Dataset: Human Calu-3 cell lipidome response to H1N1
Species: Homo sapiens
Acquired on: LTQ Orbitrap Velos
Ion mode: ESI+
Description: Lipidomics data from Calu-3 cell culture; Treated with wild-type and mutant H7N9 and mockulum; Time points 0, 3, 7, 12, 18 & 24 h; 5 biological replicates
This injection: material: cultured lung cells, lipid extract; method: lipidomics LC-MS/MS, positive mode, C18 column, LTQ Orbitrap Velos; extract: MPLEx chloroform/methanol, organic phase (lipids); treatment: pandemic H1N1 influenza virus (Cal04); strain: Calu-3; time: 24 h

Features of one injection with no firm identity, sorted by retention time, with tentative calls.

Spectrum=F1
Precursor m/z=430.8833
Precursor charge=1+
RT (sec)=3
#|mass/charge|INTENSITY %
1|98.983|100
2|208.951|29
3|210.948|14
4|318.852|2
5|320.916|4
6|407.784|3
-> Reads as inorganic or metal-containing ion. Estimated probability 0.80.

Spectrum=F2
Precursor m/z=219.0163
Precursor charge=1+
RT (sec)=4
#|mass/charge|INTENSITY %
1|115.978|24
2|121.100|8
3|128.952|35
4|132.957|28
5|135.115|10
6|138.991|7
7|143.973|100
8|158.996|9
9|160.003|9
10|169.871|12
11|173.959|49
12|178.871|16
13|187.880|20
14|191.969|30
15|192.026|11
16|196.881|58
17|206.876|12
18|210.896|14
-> Reads as inorganic or metal-containing ion. Estimated probability 0.80.

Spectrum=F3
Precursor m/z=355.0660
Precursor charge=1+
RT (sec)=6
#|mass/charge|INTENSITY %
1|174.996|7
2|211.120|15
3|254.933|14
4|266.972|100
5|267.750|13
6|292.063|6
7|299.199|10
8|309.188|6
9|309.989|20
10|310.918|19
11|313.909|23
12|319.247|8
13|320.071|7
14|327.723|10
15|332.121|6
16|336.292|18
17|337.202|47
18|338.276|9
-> Reads as siloxane background ion. This scan alone may not settle the call. Estimated probability 0.93.

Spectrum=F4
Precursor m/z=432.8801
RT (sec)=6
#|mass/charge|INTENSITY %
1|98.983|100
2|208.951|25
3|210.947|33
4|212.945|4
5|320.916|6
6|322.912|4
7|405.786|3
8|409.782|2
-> Reads as inorganic or metal-containing ion. Estimated probability 0.80.

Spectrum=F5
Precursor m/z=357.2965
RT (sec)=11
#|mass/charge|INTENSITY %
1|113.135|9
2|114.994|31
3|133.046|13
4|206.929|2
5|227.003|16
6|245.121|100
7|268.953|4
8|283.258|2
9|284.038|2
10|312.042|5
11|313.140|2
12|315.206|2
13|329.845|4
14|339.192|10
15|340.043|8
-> Composition C21H41O4+; not identified further. This scan alone may not settle the call. Much of the strong signal is not assigned to this ion.

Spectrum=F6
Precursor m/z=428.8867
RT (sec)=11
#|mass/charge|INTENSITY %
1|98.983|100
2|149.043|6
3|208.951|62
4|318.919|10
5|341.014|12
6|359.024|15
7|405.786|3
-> Composition C9H16Cl6O4P+; not identified further.

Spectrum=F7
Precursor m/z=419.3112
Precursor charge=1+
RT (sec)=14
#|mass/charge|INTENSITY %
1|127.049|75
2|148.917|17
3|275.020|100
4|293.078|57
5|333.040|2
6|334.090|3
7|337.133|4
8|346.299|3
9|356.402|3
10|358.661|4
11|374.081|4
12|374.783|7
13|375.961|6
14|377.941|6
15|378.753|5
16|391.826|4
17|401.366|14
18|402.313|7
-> Ion formula probably C26H43O4+. This scan alone may not settle the call. Much of the strong signal is not assigned to this ion.

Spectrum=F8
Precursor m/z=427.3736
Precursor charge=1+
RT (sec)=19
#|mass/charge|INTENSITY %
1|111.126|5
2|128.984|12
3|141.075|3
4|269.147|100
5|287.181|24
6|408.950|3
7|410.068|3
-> Composition C26H51O4+; not identified further. This scan alone may not settle the call. Much of the strong signal is not assigned to this ion.

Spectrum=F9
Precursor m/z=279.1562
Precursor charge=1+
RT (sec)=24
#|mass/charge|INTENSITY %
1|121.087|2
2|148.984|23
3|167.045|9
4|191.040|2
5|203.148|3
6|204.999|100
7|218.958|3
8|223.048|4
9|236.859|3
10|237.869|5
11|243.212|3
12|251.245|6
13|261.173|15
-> Ion formula probably C16H23O4+. This scan alone may not settle the call. Much of the strong signal is not assigned to this ion.

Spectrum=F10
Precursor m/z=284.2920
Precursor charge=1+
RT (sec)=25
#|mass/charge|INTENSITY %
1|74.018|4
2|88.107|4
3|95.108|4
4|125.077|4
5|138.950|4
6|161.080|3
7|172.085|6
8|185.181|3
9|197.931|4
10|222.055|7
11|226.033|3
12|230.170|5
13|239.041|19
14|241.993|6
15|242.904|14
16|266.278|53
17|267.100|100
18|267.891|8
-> Ion formula probably C18H38NO+. Much of the strong signal is not assigned to this ion.

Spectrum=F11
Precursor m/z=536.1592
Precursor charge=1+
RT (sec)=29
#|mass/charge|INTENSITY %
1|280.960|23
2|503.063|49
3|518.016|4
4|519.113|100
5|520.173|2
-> Reads as siloxane background ion. This scan alone may not settle the call. Estimated probability 0.93.

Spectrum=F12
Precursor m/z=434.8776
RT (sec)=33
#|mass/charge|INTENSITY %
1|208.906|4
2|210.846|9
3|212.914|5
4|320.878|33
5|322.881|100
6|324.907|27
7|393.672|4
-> Reads as inorganic or metal-containing ion. Estimated probability 0.80.

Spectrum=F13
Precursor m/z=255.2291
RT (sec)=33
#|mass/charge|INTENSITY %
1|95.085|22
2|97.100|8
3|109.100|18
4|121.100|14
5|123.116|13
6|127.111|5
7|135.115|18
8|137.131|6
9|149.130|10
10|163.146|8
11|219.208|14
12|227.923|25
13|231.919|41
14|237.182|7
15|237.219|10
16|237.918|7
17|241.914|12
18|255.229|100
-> Ion formula probably C16H31O2+. Estimated probability 0.69.
Annotated peaks: 95.085 C7H11+ | 97.100 C7H13+ | 109.100 C8H13+ | 121.100 C9H13+ | 123.116 C9H15+ | 127.111 C8H15O+ | 135.115 C10H15+ | 137.131 C10H17+ | 219.208 C16H27+ (loss of 2 H2O) | 237.219 C16H29O+ (loss of H2O) | 255.229 precursor

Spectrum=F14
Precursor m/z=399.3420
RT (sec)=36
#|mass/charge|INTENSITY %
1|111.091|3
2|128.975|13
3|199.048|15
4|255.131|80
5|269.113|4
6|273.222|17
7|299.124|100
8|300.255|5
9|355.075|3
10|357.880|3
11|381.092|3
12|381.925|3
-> Composition C24H47O4+; not identified further. This scan alone may not settle the call. Much of the strong signal is not assigned to this ion.

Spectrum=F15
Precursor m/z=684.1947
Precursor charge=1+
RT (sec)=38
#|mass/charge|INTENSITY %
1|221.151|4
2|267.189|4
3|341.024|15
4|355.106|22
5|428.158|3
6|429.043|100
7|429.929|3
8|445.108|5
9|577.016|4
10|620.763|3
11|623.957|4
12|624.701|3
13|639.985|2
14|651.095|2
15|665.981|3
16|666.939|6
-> Reads as siloxane background ion. This scan alone may not settle the call. Estimated probability 0.93.

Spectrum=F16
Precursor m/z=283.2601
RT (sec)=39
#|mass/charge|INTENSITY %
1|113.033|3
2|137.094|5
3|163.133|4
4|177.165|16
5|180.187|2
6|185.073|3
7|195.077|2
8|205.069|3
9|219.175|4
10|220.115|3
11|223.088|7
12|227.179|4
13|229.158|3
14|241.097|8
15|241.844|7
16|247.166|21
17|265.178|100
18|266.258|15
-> Ion formula probably C18H35O2+. This scan alone may not settle the call. Much of the strong signal is not assigned to this ion.

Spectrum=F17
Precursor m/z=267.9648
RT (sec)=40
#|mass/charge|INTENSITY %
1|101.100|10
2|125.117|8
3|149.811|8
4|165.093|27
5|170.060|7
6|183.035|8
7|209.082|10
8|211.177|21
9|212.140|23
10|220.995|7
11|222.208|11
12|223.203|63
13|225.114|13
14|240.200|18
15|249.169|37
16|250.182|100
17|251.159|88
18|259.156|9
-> Reads as inorganic or metal-containing ion. This scan alone may not settle the call. Estimated probability 0.75.

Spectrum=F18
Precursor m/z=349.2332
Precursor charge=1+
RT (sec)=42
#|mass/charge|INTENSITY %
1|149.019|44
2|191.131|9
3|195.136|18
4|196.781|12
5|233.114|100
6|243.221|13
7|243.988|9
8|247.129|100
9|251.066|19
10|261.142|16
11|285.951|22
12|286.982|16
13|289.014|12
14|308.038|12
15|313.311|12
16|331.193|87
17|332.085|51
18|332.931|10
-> Ion formula probably C21H33O4+. This scan alone may not settle the call. Much of the strong signal is not assigned to this ion.

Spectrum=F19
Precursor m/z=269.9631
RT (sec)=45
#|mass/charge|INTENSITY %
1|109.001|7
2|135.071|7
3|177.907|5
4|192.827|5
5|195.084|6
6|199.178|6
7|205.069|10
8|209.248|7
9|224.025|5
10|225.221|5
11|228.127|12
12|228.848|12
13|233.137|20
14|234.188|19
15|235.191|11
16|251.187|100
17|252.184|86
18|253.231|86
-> Reads as inorganic or metal-containing ion. This scan alone may not settle the call. Estimated probability 0.78.

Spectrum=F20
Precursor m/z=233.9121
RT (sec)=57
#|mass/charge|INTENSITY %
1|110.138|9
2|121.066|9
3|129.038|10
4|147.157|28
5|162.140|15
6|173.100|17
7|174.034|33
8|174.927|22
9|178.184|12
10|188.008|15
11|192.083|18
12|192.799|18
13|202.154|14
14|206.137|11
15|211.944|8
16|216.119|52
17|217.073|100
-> Reads as inorganic or metal-containing ion. This scan alone may not settle the call. Estimated probability 0.78.

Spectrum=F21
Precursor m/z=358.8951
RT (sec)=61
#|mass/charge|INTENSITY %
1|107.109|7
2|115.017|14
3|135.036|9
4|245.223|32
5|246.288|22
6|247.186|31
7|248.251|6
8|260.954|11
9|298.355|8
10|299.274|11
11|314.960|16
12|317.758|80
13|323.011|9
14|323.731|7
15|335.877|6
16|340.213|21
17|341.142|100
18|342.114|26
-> Reads as inorganic or metal-containing ion. This scan alone may not settle the call. Estimated probability 0.78.

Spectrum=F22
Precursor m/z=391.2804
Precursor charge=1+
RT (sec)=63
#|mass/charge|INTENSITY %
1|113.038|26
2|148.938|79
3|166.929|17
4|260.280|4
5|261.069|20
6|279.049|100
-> Ion formula probably C24H39O4+. This scan alone may not settle the call. Much of the strong signal is not assigned to this ion.

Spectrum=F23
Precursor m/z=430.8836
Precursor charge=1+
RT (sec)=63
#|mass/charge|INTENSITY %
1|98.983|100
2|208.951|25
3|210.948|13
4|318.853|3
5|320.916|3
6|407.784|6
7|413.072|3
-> Reads as inorganic or metal-containing ion. Estimated probability 0.80.

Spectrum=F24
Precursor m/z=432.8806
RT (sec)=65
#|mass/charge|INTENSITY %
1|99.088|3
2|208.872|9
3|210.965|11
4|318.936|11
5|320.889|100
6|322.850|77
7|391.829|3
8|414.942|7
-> Reads as inorganic or metal-containing ion. This scan alone may not settle the call. Estimated probability 0.78.

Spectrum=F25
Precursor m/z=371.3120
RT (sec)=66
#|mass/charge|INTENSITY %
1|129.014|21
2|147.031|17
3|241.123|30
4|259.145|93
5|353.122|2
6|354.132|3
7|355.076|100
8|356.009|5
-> Composition C22H43O4+; not identified further. This scan alone may not settle the call. Much of the strong signal is not assigned to this ion.
